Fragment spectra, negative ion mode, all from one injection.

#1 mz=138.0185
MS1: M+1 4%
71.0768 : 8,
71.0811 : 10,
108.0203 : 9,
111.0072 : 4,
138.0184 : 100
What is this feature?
Likely inorganic or metal-containing ion. A better scan would help confirm this. (p = 0.78). Eluted at 23.7 min. Energy setting: 21.5.

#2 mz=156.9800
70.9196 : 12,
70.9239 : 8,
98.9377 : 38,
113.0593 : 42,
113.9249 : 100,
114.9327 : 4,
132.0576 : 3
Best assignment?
Likely inorganic or metal-containing ion. (p = 0.80) The spectrum may be mixed. Eluted at 23.7 min. Energy setting: 21.5.

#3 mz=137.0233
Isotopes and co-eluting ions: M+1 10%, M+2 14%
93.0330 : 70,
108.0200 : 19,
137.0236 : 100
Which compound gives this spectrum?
Likely inorganic or metal-containing ion. A better scan would help confirm this. (p = 0.78). Eluted at 23.7 min. Energy setting: 21.5.

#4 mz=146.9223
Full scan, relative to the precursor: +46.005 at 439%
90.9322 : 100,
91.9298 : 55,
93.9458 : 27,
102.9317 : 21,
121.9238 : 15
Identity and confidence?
Likely inorganic or metal-containing ion. (p = 0.80). Eluted at 23.7 min. Energy setting: 21.5.

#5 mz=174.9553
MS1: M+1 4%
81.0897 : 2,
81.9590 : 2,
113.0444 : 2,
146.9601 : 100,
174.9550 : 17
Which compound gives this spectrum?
Likely inorganic or metal-containing ion. (p = 0.65). Eluted at 23.7 min. Energy setting: 21.5.

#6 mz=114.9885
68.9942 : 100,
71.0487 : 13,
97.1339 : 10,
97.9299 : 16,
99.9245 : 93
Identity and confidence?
Likely inorganic or metal-containing ion. A better scan would help confirm this. (p = 0.78) The spectrum may be mixed. Eluted at 23.7 min. Energy setting: 21.5.

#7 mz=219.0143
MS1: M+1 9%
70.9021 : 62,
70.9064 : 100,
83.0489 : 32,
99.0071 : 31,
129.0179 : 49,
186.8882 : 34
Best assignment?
Likely inorganic or metal-containing ion. (p = 0.80). Eluted at 23.7 min. Energy setting: 21.5.

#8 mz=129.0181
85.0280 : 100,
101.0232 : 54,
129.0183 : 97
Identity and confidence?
Mass differences fit CO to 101.0232, CO2 to 85.0280. Best ion formula, uncertain: C5H5O4-. The spectrum may be mixed. Eluted at 23.8 min. Energy setting: 21.5.

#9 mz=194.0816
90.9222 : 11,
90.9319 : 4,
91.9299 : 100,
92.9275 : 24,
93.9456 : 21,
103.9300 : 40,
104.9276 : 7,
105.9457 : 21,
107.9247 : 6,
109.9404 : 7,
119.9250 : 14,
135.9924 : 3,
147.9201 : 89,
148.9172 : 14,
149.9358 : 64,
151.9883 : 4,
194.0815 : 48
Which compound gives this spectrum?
Likely inorganic or metal-containing ion. (p = 0.80) The spectrum may be mixed. Eluted at 23.8 min. Energy setting: 21.5.

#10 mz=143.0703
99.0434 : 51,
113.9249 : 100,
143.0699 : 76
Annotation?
Likely inorganic or metal-containing ion. A better scan would help confirm this. (p = 0.78) The spectrum may be mixed. Eluted at 23.8 min. Energy setting: 21.5.

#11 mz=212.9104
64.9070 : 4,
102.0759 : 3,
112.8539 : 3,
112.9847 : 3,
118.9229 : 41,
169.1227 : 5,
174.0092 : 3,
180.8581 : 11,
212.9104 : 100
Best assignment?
Likely inorganic or metal-containing ion. (p = 0.80). Eluted at 23.8 min. Energy setting: 21.5.

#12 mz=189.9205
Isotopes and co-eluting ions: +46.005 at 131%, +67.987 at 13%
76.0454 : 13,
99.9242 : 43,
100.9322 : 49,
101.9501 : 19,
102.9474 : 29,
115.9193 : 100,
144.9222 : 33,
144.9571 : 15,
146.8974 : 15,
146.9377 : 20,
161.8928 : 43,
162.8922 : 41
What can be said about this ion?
Likely inorganic or metal-containing ion. (p = 0.80). Eluted at 23.8 min. Energy setting: 21.5.

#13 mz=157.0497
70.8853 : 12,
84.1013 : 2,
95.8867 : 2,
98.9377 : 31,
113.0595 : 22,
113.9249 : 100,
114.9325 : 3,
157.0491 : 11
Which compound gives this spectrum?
Likely inorganic or metal-containing ion. (p = 0.80) The spectrum may be mixed. Eluted at 23.8 min. Energy setting: 21.5.

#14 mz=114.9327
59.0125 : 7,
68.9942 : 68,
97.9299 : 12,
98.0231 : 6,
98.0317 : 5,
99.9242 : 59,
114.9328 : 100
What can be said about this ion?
Likely inorganic or metal-containing ion. A better scan would help confirm this. (p = 0.78) The spectrum may be mixed. Eluted at 23.8 min. Energy setting: 21.5.

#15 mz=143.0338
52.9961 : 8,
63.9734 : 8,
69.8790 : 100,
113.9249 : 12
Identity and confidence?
Likely inorganic or metal-containing ion. A better scan would help confirm this. (p = 0.78) The spectrum may be mixed. Eluted at 23.8 min. Energy setting: 21.5.

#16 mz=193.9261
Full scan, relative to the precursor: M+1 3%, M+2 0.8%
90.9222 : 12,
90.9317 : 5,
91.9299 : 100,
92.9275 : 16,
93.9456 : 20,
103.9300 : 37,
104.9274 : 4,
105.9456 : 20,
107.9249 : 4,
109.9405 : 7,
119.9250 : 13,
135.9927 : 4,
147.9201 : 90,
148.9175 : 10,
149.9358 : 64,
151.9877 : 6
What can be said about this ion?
Likely inorganic or metal-containing ion. (p = 0.80). Eluted at 23.8 min. Energy setting: 21.5.

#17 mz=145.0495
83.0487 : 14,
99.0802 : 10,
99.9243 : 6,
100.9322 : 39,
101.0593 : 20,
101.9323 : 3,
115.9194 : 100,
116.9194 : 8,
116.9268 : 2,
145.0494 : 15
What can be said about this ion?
Likely inorganic or metal-containing ion. (p = 0.80) The spectrum may be mixed. Eluted at 23.8 min. Energy setting: 21.5.

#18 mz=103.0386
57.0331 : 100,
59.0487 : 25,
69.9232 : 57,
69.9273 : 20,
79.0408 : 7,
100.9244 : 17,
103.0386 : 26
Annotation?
Mass differences fit CO2 to 59.0487, CH2O2 to 57.0331. Eluted at 23.8 min. Energy setting: 21.5.

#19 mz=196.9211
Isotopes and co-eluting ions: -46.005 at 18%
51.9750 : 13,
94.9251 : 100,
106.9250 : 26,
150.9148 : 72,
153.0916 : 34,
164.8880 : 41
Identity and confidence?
Likely inorganic or metal-containing ion. (p = 0.80). Eluted at 23.8 min. Energy setting: 21.5.

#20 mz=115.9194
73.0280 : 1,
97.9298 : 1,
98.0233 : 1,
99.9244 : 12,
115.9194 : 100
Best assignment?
Likely inorganic or metal-containing ion. (p = 0.80). Eluted at 23.8 min. Energy setting: 21.5.

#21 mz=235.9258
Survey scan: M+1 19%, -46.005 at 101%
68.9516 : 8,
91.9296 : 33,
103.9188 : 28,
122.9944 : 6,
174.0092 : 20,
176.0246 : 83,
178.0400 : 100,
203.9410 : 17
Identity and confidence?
Likely inorganic or metal-containing ion. A better scan would help confirm this. (p = 0.78). Eluted at 23.8 min. Energy setting: 21.5.

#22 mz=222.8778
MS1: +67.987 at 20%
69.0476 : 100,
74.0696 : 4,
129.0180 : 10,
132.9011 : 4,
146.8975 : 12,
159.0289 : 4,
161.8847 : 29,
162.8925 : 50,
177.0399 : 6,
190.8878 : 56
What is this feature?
Likely inorganic or metal-containing ion. (p = 0.80). Eluted at 23.8 min. Energy setting: 21.5.

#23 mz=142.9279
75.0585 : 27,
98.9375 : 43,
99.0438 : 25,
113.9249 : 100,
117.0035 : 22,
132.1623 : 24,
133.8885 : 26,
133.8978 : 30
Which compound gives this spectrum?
Likely inorganic or metal-containing ion. A better scan would help confirm this. (p = 0.78) The spectrum may be mixed. Eluted at 23.8 min. Energy setting: 21.5.

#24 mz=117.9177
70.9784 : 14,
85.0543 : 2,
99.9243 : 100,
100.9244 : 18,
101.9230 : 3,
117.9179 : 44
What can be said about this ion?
Likely inorganic or metal-containing ion. A better scan would help confirm this. (p = 0.78) The spectrum may be mixed. Eluted at 23.8 min. Energy setting: 21.5.

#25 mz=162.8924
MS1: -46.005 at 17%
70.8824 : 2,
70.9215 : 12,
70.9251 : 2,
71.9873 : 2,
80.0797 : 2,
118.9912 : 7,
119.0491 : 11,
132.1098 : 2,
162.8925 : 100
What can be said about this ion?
Likely inorganic or metal-containing ion. A better scan would help confirm this. (p = 0.78). Eluted at 23.8 min. Energy setting: 21.5.

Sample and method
Organism: Solanum lycopersicum
Acquired on: Thermo Q Exactive Plus Orbitrap
Preparation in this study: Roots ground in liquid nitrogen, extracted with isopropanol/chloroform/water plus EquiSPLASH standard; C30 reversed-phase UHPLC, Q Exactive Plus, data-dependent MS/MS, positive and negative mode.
Method: C30 reversed phase, negative mode
Material: roots
Strain: Moneymaker
Extract: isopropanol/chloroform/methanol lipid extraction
Treatment: hypoxia (48 h waterlogging)
Project: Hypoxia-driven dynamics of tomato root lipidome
